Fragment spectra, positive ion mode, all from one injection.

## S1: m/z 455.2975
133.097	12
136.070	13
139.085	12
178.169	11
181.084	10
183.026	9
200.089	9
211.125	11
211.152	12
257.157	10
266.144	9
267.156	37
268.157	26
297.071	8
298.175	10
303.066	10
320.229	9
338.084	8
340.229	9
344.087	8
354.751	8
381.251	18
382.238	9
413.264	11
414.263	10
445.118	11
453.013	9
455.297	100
Best ion formula, uncertain: C23H44NaO7+. This scan alone may not settle the call. RT 7.4 min.

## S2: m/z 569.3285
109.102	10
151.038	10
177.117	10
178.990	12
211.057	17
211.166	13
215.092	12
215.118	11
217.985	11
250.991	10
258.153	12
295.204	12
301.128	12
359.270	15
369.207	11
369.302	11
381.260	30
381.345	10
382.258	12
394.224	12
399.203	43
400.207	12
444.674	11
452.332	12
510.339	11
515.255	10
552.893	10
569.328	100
Best ion formula, uncertain: C28H50NaO10+. This scan alone may not settle the call. RT 7.8 min.
Assigned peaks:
- 109.102 C8H13+
- 151.038 C8H7O3+
- 211.057 C8H12NaO5+
- 211.166 C11H24NaO2+
- 215.092 C10H15O5+
- 301.128 C14H21O7+
- 399.203 C20H31O8+
- 569.328 C28H50NaO10+ (precursor)

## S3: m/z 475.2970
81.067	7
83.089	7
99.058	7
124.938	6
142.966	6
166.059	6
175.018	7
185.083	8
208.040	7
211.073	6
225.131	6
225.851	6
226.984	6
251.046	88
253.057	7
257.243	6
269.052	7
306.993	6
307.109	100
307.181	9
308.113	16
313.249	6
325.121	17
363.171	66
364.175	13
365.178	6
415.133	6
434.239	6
Best ion formula, uncertain: C28H44O4P+. This scan alone may not settle the call. RT 8.4 min.
Assigned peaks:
- 307.109 C16H20O4P+
- 363.171 C20H28O4P+
Structure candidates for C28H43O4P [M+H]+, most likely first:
- CC(C)(C)CC(C)(C)c1ccc(OP(=O)(O)Oc2ccc(C(C)(C)CC(C)(C)C)cc2)cc1 (0.15)
- bis(2,4-ditert-butylphenyl) hydrogen phosphate, CC(C)(C)c1ccc(OP(=O)(O)Oc2ccc(C(C)(C)C)cc2C(C)(C)C)c(C(C)(C)C)c1 (0.07)
- bis(4-tert-butylphenyl) 2-ethylhexyl phosphate, CCCCC(CC)COP(=O)(Oc1ccc(C(C)(C)C)cc1)Oc1ccc(C(C)(C)C)cc1 (0.03)
- none of these (0.75)

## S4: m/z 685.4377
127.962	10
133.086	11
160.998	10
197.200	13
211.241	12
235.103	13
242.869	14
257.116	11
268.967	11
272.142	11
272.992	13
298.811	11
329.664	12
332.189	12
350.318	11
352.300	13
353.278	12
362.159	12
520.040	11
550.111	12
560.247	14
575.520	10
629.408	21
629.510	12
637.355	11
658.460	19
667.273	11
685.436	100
Ion formula C42H63NaO4P+; adduct and structure open. This ion alone may not settle the call. RT 8.7 min.

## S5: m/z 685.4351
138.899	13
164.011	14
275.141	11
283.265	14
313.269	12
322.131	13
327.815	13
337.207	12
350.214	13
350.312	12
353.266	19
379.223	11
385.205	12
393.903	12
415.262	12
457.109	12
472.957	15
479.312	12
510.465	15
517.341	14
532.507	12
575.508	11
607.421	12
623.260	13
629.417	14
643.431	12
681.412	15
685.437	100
Ion formula C42H63NaO4P+; adduct and structure open. This ion alone may not settle the call. RT 8.8 min.

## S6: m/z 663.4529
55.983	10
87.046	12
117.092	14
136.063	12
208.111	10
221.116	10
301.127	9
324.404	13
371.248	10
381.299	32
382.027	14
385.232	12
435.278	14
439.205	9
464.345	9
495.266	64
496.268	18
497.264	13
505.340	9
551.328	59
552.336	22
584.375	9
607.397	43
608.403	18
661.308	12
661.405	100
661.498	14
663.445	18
Ion formula C42H64O4P+; adduct and structure open. RT 9.1 min.

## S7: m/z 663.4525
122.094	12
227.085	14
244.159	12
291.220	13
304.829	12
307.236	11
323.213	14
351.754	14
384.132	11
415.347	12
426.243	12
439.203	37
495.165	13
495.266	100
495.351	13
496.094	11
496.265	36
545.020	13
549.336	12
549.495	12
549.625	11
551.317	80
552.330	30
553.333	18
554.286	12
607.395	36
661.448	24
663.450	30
[M+H]+ of C42H63O4P, probably Tris(2,4-di-tert-butylphenyl)phosphate, CC(C)(C)c1ccc(OP(=O)(Oc2ccc(C(C)(C)C)cc2C(C)(C)C)Oc2ccc(C(C)(C)C)cc2C(C)(C)C)c(C(C)(C)C)c1. RT 9.3 min.

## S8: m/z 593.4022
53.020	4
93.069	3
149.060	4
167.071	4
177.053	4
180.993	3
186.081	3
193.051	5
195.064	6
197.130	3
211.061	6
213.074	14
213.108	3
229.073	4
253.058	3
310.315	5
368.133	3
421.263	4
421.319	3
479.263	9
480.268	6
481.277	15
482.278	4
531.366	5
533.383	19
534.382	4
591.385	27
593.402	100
Likely formula C32H58O8 ([M+Na]+, ion C32H58NaO8+). RT 10.1 min.
Assigned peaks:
- 93.069 C7H9+
- 149.060 C9H9O2+
- 167.071 C9H11O3+
- 177.053 C10H9O3+
- 195.064 C10H11O4+
- 211.061 C10H11O5+
- 213.108 C9H18NaO4+
- 479.263 C24H40NaO8+
- 481.277 C24H42NaO8+
- 593.402 C32H58NaO8+ (precursor)
Structure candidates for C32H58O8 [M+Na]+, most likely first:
- tris(2-ethylhexyl) 2-acetyloxypropane-1,2,3-tricarboxylate, CCCCC(CC)COC(=O)CC(CC(=O)OCC(CC)CCCC)(OC(C)=O)C(=O)OCC(CC)CCCC (0.43)
- none of these (0.57)

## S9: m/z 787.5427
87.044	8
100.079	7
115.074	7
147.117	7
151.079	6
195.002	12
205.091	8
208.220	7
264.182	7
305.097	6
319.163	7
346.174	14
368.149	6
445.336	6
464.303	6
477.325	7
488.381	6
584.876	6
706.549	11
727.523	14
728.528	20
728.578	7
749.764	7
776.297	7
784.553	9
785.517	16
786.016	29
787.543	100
Neutral losses: C2H4O2 to 727.523. Fragments with one fitting formula: 147.117 C11H15+, 87.044 C4H7O2+. RT 10.4 min.

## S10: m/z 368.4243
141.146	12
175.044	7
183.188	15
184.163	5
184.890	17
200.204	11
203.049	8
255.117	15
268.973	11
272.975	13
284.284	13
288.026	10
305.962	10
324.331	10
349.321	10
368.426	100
Best ion formula, uncertain: C25H54N+. This scan alone may not settle the call. RT 10.5 min.

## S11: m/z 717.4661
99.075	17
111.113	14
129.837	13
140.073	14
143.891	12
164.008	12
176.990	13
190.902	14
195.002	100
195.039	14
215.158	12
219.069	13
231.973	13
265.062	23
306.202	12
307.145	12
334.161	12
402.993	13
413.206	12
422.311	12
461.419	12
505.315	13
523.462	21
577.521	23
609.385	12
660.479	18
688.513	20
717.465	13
Best ion formula, uncertain: C36H71NaO10P+. RT 10.6 min.
Assigned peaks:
- 195.002 C3H9NaO6P+
- 195.039 C4H13NaO5P+
- 413.206 C19H35NaO6P+
- 461.419 C27H57O5+
- 505.315 C22H50O10P+
- 717.465 C36H71NaO10P+ (precursor)

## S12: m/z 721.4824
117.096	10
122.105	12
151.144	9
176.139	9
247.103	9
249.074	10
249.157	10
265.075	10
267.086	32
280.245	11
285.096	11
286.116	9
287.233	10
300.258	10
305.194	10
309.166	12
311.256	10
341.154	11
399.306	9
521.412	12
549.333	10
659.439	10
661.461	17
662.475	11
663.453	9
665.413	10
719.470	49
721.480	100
Best ion formula, uncertain: C39H71NaO8P+. This ion alone may not settle the call. RT 10.7 min.

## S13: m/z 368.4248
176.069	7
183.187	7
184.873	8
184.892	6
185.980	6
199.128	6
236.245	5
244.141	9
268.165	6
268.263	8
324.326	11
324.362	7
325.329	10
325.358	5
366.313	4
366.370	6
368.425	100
Best ion formula, uncertain: C25H54N+. This scan alone may not settle the call. RT 11.0 min.

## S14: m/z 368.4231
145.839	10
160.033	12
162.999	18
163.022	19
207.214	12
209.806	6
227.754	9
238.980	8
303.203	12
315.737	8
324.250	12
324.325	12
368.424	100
Best ion formula, uncertain: C25H54N+. This scan alone may not settle the call. RT 11.9 min.

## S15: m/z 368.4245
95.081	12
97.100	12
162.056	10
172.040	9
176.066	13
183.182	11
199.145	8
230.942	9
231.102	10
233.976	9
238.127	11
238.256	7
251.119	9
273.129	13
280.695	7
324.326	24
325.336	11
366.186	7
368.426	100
Best ion formula, uncertain: C25H54N+. This scan alone may not settle the call. Some main peaks are unassigned, so the spectrum may be mixed. RT 12.6 min.

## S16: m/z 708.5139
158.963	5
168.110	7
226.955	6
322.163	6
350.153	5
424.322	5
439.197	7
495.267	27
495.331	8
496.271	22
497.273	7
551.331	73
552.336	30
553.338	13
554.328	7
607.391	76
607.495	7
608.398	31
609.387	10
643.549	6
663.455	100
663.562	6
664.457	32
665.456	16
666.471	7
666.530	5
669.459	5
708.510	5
Neutral losses: C2H7N to 663.455. Candidate ion formulas, none certain: C37H75NO9P+, score 0.16. RT 13.0 min.

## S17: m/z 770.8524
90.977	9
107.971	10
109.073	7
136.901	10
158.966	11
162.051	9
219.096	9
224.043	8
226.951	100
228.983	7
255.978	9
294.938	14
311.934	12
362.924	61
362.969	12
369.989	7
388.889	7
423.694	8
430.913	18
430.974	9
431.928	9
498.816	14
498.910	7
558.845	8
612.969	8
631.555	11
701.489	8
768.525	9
Probably not a sample metabolite as such: salt cluster ion, C11H7O18F6Na10+. This scan alone may not settle the call. RT 13.2 min.

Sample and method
Species named by the depositors: Homo sapiens
Mass spectrometer: maXis
Preparation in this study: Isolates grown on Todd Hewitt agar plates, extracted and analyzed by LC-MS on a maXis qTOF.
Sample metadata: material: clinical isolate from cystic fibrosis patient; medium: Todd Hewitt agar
Project: CF Strains Todd Hewitt Agar
